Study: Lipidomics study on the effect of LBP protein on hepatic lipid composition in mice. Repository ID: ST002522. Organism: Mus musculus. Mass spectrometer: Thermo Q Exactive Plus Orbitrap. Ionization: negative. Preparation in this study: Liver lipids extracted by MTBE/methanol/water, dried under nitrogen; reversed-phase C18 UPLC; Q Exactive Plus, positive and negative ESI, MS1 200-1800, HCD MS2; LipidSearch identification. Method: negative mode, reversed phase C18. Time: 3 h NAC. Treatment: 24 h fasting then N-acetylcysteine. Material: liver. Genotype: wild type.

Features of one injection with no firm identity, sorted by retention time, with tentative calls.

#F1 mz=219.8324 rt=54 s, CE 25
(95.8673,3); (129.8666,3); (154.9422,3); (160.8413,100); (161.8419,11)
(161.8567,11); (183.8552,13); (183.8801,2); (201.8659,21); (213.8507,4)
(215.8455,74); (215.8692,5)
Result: Likely inorganic or metal-containing ion. Confidence 0.80.

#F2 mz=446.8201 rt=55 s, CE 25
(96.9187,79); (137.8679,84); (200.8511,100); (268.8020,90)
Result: Likely inorganic or metal-containing ion. Confidence 0.65.

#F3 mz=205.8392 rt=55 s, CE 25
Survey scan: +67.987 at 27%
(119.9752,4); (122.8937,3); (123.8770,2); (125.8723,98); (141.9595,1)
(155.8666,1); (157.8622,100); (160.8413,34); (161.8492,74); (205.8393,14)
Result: Likely inorganic or metal-containing ion. Confidence 0.80.
